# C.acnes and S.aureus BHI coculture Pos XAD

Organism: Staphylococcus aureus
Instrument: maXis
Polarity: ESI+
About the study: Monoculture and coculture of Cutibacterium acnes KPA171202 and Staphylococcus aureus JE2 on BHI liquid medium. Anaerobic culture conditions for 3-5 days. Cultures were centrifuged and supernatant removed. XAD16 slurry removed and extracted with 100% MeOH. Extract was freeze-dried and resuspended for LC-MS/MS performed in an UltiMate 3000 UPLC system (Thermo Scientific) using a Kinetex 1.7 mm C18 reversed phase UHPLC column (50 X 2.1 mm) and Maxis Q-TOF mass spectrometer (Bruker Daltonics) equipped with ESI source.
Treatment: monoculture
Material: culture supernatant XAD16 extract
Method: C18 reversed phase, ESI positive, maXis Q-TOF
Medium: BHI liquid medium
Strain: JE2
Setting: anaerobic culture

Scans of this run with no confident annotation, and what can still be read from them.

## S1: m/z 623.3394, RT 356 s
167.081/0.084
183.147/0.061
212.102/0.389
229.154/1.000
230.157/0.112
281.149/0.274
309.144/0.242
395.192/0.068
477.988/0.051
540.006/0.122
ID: Best ion formula, uncertain: C29H47N6O9+.
Peaks:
- 395.192 = C18H27N4O6+
- 229.154 = C11H21N2O3+
- 212.102 = C9H14N3O3+
- 167.081 = C8H11N2O2+

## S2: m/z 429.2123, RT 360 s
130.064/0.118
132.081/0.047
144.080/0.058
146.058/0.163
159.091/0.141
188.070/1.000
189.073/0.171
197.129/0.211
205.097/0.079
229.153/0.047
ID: Ion C22H29N4O5+, likely [M+H]+ of C22H28N4O5; structure open.
Peaks:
- 229.153 = C11H21N2O3+
- 205.097 = C11H13N2O2+
- 197.129 = C10H17N2O2+
- 188.070 = C11H10NO2+
- 159.091 = C10H11N2+
- 146.058 = C7H6N4+•
- 144.080 = C10H10N+
- 132.081 = C9H10N+
- 130.064 = C9H8N+

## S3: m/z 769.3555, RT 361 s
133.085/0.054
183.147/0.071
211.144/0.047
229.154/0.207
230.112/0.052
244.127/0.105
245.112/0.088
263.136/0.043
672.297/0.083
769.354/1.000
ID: Best ion formula, uncertain: C39H50N6NaO9+. This ion alone may not settle the call.
Peaks:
- 769.354 = precursor
- 263.136 = C12H20N2NaO3+
- 230.112 = C9H16N3O4+
- 229.154 = C11H21N2O3+

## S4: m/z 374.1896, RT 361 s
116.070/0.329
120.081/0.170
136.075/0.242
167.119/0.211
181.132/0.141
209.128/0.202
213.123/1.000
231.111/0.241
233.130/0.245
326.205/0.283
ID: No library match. No formula scored well. Small ions: 120.081 C8H10N+, 116.070 C5H10NO2+. Possible markers: 120.081 (phenylalanine immonium).

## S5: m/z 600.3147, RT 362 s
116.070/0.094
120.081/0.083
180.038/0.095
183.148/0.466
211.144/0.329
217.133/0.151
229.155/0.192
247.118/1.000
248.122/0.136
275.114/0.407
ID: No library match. No formula scored well. Small ions: 120.081 C8H10N+, 116.070 C5H10NO2+.

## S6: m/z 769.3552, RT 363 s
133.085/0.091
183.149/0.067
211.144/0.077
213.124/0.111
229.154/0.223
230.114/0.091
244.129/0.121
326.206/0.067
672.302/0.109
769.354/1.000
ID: Best ion formula, uncertain: C39H50N6NaO9+. This ion alone may not settle the call.
Peaks:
- 769.354 = precursor
- 230.114 = C12H17NNaO2+
- 229.154 = C11H21N2O3+
- 183.149 = C10H19N2O+

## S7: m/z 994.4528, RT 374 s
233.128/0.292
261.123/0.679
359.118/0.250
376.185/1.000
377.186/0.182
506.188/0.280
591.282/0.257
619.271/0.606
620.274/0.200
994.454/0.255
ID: Best ion formula, uncertain: C47H64N9O15+.
Peaks:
- 994.454 = precursor
- 261.123 = C14H17N2O3+
- 233.128 = C13H17N2O2+

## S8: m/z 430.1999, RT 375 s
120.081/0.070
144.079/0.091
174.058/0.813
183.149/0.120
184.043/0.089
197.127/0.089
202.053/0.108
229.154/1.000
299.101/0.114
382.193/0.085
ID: Best ion formula, uncertain: C19H32N3O6S+.
Peaks:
- 229.154 = C11H21N2O3+
- 202.053 = C8H12NO3S+
- 197.127 = C10H17N2O2+
- 183.149 = C10H19N2O+
- 174.058 = C7H12NO2S+
- 120.081 = C8H10N+

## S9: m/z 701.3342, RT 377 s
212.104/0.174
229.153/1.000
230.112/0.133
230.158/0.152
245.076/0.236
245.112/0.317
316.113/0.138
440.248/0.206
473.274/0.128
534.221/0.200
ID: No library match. Candidate ion formulas, none certain: C41H47F2N2O6+ (score 0.84, explains 100%). Top candidate: [M+H]+ of C41H46F2N2O6. If C41H47F2N2O6+: peaks explained: 473.274 C31H35F2N2+, 229.153 C11H21N2O3+.

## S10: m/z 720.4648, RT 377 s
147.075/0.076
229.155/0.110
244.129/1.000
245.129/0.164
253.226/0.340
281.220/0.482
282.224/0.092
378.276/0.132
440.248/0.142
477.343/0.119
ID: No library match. No formula scored well. Small ions: 147.075 C5H11N2O3+.

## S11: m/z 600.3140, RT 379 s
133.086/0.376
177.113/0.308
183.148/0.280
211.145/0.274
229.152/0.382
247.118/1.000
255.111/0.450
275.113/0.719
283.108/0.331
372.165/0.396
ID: Best ion formula, uncertain: C29H42N7O7+.
Peaks:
- 372.165 = C18H22N5O4+
- 283.108 = C16H15N2O3+
- 255.111 = C15H15N2O2+
- 183.148 = C10H19N2O+

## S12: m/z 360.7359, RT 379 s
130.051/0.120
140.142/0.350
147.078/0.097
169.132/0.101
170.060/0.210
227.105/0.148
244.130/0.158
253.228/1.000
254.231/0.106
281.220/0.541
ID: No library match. No formula scored well. Small ions: 140.142 C9H18N+.

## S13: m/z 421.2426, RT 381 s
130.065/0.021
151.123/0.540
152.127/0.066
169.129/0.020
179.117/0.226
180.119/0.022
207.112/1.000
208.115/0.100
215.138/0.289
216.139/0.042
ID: Ion C21H33N4O5+, likely [M+H]+ of C21H32N4O5; structure open. Class: Carboxylic acids and derivatives.
Peaks:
- 215.138 = C10H19N2O3+
- 207.112 = C11H15N2O2+
- 179.117 = C10H15N2O+
- 151.123 = C9H15N2+

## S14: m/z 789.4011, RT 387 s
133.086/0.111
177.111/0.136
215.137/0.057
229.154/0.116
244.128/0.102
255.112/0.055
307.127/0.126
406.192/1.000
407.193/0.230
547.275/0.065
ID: Ion C36H58N6NaO12+, likely [2M+Na]+ of C18H29N3O6; structure open. This ion alone may not settle the call.
Peaks:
- 229.154 = C11H21N2O3+
- 133.086 = C6H13O3+

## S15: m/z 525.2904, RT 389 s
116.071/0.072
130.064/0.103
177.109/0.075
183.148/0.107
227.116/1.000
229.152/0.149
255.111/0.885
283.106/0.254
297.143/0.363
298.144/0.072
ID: Best ion formula, uncertain: C25H41N4O8+.
Peaks:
- 297.143 = C14H21N2O5+
- 283.106 = C16H15N2O3+
- 255.111 = C15H15N2O2+
- 227.116 = C14H15N2O+
- 183.148 = C10H19N2O+
- 130.064 = C9H8N+
- 116.071 = C5H10NO2+

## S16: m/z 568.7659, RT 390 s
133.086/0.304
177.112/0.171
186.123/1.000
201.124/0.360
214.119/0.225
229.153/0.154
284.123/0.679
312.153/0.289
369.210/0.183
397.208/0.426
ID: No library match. No formula scored well. Small ions: 133.086 C6H13O3+. Possible markers: 133.086 (polyethylene glycol unit).

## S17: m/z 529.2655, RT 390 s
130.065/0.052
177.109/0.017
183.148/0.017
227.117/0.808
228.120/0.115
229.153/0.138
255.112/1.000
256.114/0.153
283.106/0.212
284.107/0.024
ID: Best ion formula, uncertain: C27H37N4O7+. This ion alone may not settle the call.
Peaks:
- 283.106 = C16H15N2O3+
- 255.112 = C15H15N2O2+
- 229.153 = C11H21N2O3+
- 227.117 = C14H15N2O+
- 130.065 = C9H8N+

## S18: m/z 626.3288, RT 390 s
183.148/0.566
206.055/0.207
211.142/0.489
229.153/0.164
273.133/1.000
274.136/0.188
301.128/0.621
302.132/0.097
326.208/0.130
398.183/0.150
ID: Ion C31H44N7O7+, likely [M+H]+ of C31H43N7O7; structure open.
Peaks:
- 211.142 = C11H19N2O2+
- 206.055 = C9H8N3O3+
- 183.148 = C10H19N2O+

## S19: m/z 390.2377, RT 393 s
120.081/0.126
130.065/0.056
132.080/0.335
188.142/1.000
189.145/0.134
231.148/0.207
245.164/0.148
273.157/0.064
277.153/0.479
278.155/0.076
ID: Best ion formula, uncertain: C21H32N3O4+.
Peaks:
- 277.153 = C15H21N2O3+
- 273.157 = C16H21N2O2+
- 245.164 = C15H21N2O+
- 231.148 = C14H19N2O+
- 188.142 = C13H18N+
- 132.080 = C9H10N+
- 130.065 = C9H8N+
- 120.081 = C8H10N+

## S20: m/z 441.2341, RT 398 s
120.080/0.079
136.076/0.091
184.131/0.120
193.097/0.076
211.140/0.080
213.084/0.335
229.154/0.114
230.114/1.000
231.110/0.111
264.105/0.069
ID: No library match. No formula scored well. Small ions: 136.076 C8H10NO+, 120.080 C8H10N+.

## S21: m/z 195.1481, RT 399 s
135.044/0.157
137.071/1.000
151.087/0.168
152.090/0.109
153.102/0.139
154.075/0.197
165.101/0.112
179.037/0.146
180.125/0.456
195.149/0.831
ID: Ion formula C11H19N2O+; adduct and structure open. This scan alone may not settle the call.
Peaks:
- 195.149 = precursor
- 180.125 = C10H16N2O+•
- 165.101 = C9H13N2O+ (loss of C2H6)
- 153.102 = C8H13N2O+ (loss of C3H6)
- 151.087 = C8H11N2O+ (loss of C3H8)
- 137.071 = C7H9N2O+ (loss of C4H10)

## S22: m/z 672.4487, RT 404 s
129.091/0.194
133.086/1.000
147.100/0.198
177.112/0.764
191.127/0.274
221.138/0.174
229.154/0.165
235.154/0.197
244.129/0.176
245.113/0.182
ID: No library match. No formula scored well. Small ions: 129.091 C7H13O2+.

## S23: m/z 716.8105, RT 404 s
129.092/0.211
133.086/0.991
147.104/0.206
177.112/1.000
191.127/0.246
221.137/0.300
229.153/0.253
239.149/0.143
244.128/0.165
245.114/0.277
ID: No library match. No formula scored well. Small ions: 133.086 C6H13O3+. Possible markers: 133.086 (polyethylene glycol unit).

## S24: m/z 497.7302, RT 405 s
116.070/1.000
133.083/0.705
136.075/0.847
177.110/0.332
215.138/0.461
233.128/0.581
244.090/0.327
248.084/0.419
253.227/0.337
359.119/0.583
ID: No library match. No formula scored well. Small ions: 136.075 C8H10NO+, 116.070 C5H10NO2+. Possible markers: 136.075 (tyrosine immonium).

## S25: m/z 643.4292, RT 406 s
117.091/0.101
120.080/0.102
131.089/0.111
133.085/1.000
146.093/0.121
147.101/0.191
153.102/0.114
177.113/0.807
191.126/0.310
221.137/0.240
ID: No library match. No formula scored well. Small ions: 153.102 C8H13N2O+, 120.080 C8H10N+, 117.091 C6H13O2+.

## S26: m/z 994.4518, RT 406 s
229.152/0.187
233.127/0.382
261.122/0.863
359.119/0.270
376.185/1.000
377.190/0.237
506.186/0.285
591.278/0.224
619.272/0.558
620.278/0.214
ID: Best ion formula, uncertain: C47H64N9O15+.
Peaks:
- 261.122 = C14H17N2O3+
- 233.127 = C13H17N2O2+

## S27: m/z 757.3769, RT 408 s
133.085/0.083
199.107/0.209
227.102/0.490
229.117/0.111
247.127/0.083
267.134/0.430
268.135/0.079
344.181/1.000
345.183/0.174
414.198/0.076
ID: Best ion formula, uncertain: C37H53N6O11+.
Peaks:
- 344.181 = C15H26N3O6+
- 247.127 = C10H19N2O5+
- 229.117 = C10H17N2O4+
- 199.107 = C9H15N2O3+

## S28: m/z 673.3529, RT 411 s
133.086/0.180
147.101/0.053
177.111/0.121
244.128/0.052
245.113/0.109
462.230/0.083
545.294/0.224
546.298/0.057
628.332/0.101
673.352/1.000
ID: Ion C31H50N6NaO9+, likely [M+Na]+ of C31H50N6O9; structure open.
Peaks:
- 673.352 = precursor
- 628.332 = C30H47N5NaO8+ (loss of CH3NO)
- 244.128 = C10H18N3O4+
- 147.101 = C7H15O3+

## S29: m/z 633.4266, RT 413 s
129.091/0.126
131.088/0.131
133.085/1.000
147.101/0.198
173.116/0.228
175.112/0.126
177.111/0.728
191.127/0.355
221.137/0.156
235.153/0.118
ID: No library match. No formula scored well. Small ions: 129.091 C7H13O2+.

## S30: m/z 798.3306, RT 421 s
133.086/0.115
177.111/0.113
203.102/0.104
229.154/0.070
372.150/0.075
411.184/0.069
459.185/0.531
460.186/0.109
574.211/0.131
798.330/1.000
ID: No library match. No formula scored well. Small ions: 133.086 C6H13O3+. Possible markers: 133.086 (polyethylene glycol unit).
